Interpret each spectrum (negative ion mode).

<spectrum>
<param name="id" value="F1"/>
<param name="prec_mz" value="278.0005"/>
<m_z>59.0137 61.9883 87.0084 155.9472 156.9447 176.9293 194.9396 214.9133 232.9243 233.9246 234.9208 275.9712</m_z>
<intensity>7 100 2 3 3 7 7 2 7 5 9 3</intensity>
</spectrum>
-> By mass alone: 59.0137 C2H3O2-. Tentative formulas, best first: C8H9ClN3O4S- (58% of fragment height); C7H9N3O5PS- (58% of fragment height). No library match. Retention 0.6 min. CE 30.

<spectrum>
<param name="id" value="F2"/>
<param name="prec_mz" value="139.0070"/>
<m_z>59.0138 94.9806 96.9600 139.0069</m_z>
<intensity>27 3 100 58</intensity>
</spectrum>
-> Likely formula C3H8O4S ([M-H]-, ion C3H7O4S-). (p = 0.87). Retention 0.7 min. CE 30.
Annotated peaks: 59.0138: C2H3O2- (CH4O2S lost); 96.9600: HO4S- (C3H6 lost); 139.0069: C3H7O4S- precursor

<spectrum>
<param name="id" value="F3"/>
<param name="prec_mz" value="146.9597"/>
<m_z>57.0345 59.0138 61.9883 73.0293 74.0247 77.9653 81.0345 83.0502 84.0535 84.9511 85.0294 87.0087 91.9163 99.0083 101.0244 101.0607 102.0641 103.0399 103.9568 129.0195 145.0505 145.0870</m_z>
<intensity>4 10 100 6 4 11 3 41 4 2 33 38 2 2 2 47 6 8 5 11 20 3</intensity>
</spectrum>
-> No confident formula. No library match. Retention 0.8 min. CE 30.

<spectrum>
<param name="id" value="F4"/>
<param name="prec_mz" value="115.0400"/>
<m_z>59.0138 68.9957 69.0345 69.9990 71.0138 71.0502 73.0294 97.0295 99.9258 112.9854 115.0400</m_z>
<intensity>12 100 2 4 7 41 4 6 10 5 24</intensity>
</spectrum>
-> Likely formula C5H8O3 ([M-H]-, ion C5H7O3-). The spectrum may be mixed. Retention 1.4 min. CE 30.

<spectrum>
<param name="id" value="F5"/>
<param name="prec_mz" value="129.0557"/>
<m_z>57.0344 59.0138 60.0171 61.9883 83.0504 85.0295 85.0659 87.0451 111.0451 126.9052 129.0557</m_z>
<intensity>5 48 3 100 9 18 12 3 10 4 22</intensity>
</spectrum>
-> The ion is C6H9O3-. The spectrum may be mixed. Retention 1.7 min. CE 30.

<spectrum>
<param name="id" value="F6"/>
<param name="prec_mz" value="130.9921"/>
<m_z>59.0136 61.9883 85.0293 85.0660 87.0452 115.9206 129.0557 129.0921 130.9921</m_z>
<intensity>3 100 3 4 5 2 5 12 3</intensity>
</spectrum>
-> Likely inorganic or metal-containing ion. (p = 0.80). Retention 1.7 min. CE 30.

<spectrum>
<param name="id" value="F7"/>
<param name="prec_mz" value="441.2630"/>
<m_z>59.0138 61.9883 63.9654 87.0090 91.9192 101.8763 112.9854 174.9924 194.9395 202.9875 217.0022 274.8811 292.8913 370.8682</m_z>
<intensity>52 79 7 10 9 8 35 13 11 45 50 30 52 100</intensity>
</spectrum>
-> By mass alone: 87.0090 C3H3O3-, 59.0138 C2H3O2-. No confident formula. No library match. Retention 3.2 min. CE 30.

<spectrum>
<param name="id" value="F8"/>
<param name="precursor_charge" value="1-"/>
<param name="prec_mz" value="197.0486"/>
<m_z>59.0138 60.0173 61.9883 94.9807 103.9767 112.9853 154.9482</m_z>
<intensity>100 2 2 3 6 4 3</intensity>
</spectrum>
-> By mass alone: 59.0138 C2H3O2-. Tentative formulas, best first: C6H13O5S- (44% of fragment height). The first would be C6H14O5S as [M-H]-. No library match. Retention 8.2 min. CE 30.

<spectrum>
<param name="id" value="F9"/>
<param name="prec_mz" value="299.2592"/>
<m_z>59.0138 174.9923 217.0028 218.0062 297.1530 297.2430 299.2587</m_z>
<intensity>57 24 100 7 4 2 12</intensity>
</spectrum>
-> Best ion formula, uncertain: C18H35O3-. Some main peaks are unassigned, so the spectrum may be mixed. The spectrum may be mixed. Retention 9.2 min. CE 30.

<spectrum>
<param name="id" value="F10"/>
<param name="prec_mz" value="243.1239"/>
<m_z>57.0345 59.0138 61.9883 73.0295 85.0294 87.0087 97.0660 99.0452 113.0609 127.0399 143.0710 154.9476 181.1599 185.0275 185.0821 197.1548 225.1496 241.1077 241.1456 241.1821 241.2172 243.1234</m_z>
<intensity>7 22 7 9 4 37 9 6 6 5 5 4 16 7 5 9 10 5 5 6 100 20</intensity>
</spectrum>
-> Best ion formula, uncertain: C12H19O5-. Retention 12.1 min. CE 30.

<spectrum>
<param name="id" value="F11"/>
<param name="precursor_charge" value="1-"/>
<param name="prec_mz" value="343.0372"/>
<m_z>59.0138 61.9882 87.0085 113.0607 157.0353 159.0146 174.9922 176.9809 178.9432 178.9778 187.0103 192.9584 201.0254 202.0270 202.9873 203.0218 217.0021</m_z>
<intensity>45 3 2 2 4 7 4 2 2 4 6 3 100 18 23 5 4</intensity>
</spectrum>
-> By mass alone: 59.0138 C2H3O2-. Tentative formulas, best first: C14H10F3N2O3S- (92% of fragment height). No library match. Retention 13.5 min. CE 30.

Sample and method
Sample origin: Homo sapiens
Mass spectrometer: Thermo Q Exactive Orbitrap
Preparation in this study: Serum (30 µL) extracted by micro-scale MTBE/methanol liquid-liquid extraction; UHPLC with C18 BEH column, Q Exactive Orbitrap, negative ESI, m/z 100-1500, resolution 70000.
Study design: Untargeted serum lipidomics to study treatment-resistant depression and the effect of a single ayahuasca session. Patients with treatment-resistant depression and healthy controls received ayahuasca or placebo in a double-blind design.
Clinical group: treatment-resistant depression
Material: blood serum
Run details: sample source: Blood serum; chromatography: Reversed phase; ACQUITY UPLC BEH C18 (50 x 2.1 mm, 1.7 µm)
Project: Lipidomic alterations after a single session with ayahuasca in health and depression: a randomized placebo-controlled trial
